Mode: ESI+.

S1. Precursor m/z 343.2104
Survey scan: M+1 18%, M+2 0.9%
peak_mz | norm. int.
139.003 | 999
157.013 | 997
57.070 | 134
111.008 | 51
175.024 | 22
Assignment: Tentatively tributyl (Z)-prop-1-ene-1,2,3-tricarboxylate, CCCCOC(=O)C=C(CC(=O)OCCCC)C(=O)OCCCC or a related isomer (C18H30O6, [M+H]+). Likely class: Carboxylic acids and derivatives. (p = 0.53). Observed at 22.5 min.
Peak formulas, by exact mass: 57.070: C4H9+ | 111.008: C5H3O3+ | 157.013: C6H5O5+

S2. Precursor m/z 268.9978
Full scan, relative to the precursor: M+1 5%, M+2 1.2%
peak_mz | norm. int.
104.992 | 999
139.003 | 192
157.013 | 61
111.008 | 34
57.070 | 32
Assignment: By mass alone: 157.013 C6H5O5+. Candidate ion formulas, none certain: C6H10N2O6PS+ (score 0.14, explains 100%). Observed at 22.5 min.

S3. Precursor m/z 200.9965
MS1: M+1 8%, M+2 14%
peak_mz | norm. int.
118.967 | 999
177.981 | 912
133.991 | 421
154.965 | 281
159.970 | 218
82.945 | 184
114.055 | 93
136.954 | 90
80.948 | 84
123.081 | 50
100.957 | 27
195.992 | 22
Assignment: Likely inorganic or metal-containing ion. (p = 0.80). Observed at 22.5 min.

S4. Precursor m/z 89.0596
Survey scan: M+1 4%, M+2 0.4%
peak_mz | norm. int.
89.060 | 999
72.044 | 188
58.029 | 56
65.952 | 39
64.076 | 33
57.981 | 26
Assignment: By mass alone: 58.029 C2H4NO+. Observed at 22.6 min.

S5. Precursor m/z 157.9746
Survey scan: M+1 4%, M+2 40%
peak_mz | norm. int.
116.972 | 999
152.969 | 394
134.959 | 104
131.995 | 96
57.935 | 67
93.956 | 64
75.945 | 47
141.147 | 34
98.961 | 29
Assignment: Likely inorganic or metal-containing ion. (p = 0.80). Observed at 22.6 min.

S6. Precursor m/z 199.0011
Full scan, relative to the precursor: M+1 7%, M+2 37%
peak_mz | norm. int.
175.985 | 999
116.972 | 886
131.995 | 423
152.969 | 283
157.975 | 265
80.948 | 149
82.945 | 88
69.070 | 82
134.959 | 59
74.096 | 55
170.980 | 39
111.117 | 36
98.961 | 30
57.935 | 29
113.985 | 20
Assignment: Likely inorganic or metal-containing ion. (p = 0.80). Observed at 22.6 min.

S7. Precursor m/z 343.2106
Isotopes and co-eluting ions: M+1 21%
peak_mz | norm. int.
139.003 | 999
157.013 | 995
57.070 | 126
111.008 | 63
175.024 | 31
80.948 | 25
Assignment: Tentatively tributyl (Z)-prop-1-ene-1,2,3-tricarboxylate, CCCCOC(=O)C=C(CC(=O)OCCCC)C(=O)OCCCC or a related isomer (C18H30O6, [M+H]+). Likely class: Carboxylic acids and derivatives. (p = 0.53). Observed at 22.6 min.
Peak formulas, by exact mass: 57.070: C4H9+ | 111.008: C5H3O3+ | 157.013: C6H5O5+

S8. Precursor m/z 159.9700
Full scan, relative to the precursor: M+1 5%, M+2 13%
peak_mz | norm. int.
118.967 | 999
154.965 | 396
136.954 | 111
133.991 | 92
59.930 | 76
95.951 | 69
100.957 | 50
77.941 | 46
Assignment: Likely inorganic or metal-containing ion. (p = 0.80). Observed at 22.6 min.

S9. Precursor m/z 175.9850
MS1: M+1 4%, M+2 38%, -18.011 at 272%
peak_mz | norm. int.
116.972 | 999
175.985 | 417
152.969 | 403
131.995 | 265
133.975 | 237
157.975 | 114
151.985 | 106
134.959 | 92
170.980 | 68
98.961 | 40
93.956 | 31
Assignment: Likely inorganic or metal-containing ion. (p = 0.80). Observed at 22.6 min.

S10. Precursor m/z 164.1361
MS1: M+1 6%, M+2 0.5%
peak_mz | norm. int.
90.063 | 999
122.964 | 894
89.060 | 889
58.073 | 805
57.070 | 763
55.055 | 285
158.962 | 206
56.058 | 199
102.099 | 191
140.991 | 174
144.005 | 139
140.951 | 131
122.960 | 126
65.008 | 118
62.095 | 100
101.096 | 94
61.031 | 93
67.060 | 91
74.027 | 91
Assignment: No confident match or formula. Observed at 22.7 min.

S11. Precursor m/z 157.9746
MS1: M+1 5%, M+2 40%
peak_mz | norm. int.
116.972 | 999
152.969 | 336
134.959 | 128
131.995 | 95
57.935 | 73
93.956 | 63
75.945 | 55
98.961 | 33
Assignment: Likely inorganic or metal-containing ion. (p = 0.80). Observed at 22.7 min.

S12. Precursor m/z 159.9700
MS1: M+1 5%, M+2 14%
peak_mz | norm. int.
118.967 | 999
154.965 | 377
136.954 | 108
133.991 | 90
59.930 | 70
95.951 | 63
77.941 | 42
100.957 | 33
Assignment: Likely inorganic or metal-containing ion. (p = 0.80). Observed at 22.7 min.

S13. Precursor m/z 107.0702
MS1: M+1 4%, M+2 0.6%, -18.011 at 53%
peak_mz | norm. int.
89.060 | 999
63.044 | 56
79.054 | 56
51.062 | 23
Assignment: Likely Diethylene glycol, OCCOCCO (C4H10O3, [M+H]+). (p = 0.71). Observed at 22.8 min.
Chance of each structure for C4H10O3 [M+H]+: 0.71 Diethylene glycol, OCCOCCO | 0.29 something else
Peak formulas, by exact mass: 63.044: C2H7O2+ loss of C2H4O | 89.060: C4H9O2+ loss of H2O

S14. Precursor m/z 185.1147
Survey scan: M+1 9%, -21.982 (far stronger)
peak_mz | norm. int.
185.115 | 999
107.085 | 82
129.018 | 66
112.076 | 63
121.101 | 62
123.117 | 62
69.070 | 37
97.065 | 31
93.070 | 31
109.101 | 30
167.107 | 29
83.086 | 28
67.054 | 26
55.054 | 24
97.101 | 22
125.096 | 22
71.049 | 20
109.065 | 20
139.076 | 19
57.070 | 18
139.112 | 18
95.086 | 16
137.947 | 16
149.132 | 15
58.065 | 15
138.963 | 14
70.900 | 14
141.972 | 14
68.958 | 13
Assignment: By mass alone: 139.076 C8H11O2+, 112.076 C6H10NO+, 109.065 C7H9O+, 57.070 C4H9+. Observed at 22.8 min.

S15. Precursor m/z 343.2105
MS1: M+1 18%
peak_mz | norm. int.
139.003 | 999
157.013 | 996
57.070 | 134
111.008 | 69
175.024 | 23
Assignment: Tentatively tributyl (Z)-prop-1-ene-1,2,3-tricarboxylate, CCCCOC(=O)C=C(CC(=O)OCCCC)C(=O)OCCCC or a related isomer (C18H30O6, [M+H]+). Likely class: Carboxylic acids and derivatives. (p = 0.53). Observed at 22.8 min.
Peak formulas, by exact mass: 57.070: C4H9+ | 111.008: C5H3O3+ | 157.013: C6H5O5+

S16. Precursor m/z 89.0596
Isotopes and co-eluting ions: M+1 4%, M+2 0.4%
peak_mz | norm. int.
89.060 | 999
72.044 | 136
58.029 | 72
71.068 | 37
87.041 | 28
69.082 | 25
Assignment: Best ion formula, uncertain: C4H9O2+. Another ion of the same compound would help confirm this. Observed at 22.8 min.

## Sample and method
Mass spectrometer: Thermo Exactive Plus Orbitrap
Method: HILIC, positive mode
Run type: blank
Dataset: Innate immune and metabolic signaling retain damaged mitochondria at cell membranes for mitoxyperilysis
